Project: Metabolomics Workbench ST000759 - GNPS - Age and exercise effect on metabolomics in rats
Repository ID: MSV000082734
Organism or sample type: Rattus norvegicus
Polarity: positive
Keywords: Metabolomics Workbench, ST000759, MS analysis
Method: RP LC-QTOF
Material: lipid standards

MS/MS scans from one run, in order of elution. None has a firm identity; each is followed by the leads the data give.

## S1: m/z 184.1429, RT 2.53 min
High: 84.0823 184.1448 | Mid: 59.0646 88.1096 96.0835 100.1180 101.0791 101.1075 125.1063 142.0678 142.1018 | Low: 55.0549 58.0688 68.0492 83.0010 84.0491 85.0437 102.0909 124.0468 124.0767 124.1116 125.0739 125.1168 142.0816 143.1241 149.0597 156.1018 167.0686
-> Best ion formula, uncertain: C9H18N3O+. The call may need more than this one scan.

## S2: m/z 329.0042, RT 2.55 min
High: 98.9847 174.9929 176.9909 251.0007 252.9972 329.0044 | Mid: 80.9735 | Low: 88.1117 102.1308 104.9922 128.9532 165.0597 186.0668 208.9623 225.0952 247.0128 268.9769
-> No formula scored well. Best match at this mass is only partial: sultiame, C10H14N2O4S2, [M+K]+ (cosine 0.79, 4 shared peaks).

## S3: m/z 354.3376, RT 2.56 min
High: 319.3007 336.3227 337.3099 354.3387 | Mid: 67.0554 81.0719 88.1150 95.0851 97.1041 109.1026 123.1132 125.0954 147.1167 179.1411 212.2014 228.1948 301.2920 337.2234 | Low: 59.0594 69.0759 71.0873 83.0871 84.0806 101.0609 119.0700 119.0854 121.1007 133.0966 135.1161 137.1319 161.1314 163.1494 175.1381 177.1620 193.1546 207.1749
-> Composition C22H44NO2+; not identified further. (p = 1.00).
Peaks:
  67.0554: C5H7+
  84.0806: C5H10N+
  95.0851: C7H11+
  101.0609: C5H9O2+
  119.0854: C9H11+
  121.1007: C9H13+
  125.0954: C8H13O+
  135.1161: C10H15+
  137.1319: C10H17+
  147.1167: C11H15+
  163.1494: C12H19+
  212.2014: C13H26NO+
  228.1948: C13H26NO2+
  319.3007: C22H39O+
  337.3099: C22H41O2+
  354.3387: precursor

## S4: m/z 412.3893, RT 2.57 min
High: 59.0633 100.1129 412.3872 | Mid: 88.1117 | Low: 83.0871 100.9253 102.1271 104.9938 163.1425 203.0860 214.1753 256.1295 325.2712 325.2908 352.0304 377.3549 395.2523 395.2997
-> Low-mass fragments fit 100.1129 C6H14N+, 88.1117 C5H14N+. No formula scored well. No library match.

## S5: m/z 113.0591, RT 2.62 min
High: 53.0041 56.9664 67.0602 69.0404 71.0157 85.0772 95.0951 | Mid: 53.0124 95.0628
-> Low-mass fragments fit 53.0124 C2HN2+. No formula scored well. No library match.

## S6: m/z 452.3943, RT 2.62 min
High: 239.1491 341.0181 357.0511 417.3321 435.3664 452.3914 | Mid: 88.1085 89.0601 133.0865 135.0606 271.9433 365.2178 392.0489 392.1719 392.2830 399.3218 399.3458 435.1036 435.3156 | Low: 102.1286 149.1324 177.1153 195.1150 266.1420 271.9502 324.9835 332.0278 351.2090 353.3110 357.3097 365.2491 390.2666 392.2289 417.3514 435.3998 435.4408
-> Low-mass fragments fit 133.0865 C6H13O3+, 89.0601 C4H9O2+. Possible markers: 133.0865 (polyethylene glycol unit). No formula scored well. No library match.

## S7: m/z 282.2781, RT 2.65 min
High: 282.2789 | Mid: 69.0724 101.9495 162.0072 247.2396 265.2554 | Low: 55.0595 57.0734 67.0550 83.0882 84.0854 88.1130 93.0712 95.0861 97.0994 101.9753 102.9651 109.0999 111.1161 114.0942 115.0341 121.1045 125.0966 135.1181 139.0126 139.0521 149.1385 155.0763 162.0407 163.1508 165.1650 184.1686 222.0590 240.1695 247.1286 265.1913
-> Composition C18H36NO+; not identified further.

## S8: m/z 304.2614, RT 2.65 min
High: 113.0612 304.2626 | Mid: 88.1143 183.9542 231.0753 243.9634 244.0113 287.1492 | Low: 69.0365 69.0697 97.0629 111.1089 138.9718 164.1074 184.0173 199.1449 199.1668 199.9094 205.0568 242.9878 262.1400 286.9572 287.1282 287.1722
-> Composition C18H35NNaO+; not identified further. Another ion of the same compound would help confirm this.

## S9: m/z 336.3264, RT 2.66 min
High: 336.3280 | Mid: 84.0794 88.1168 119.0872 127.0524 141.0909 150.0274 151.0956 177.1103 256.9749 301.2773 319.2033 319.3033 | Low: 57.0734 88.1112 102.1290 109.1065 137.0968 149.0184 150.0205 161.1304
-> Low-mass fragments fit 137.0968 C9H13O+, 88.1112 C5H14N+. No formula scored well. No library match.

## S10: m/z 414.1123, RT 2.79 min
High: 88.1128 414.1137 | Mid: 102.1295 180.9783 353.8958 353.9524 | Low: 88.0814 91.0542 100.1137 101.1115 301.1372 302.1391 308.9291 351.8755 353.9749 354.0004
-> Low-mass fragments fit 88.1128 C5H14N+. Tentative formulas, best first: C20H20N3O5S+ (41% of fragment height). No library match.

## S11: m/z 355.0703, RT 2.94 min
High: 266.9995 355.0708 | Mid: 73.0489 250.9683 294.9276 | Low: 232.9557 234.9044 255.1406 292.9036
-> Likely siloxane background ion. (p = 0.95)

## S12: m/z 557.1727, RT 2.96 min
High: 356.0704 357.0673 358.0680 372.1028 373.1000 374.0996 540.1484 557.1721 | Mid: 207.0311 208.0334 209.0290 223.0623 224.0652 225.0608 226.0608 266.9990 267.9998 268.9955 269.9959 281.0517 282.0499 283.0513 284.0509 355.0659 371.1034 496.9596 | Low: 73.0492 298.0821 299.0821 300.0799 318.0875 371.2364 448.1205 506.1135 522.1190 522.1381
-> Neutral losses: NH3 to 540.1484. Tentative formulas, best first: C22H29N4O13+ (100% of fragment height); C25H30N2NaO11+ (100% of fragment height). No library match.

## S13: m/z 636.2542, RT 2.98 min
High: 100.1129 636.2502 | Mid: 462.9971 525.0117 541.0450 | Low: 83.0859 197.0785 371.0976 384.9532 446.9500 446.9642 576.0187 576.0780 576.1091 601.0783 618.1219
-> Low-mass fragments fit 100.1129 C6H14N+, 83.0859 C6H11+. No formula scored well. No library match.

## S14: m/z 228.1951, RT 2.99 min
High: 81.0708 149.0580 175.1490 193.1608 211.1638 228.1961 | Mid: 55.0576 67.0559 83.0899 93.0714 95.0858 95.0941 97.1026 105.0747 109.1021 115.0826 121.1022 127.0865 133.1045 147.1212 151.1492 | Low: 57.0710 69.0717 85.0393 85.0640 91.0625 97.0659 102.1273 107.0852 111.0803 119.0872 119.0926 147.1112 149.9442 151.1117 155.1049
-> Low-mass fragments fit 151.1492 C11H19+, 109.1021 C8H13+, 102.1273 C6H16N+, 97.0659 C6H9O+, 95.0858 C7H11+, 81.0708 C6H9+, 57.0710 C4H9+. No formula scored well. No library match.

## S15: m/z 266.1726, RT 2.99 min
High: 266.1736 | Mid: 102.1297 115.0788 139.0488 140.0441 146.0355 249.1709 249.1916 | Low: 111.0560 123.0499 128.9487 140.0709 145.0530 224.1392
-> Best ion formula, uncertain: C13H25NNaO3+. Another ion of the same compound would help confirm this.
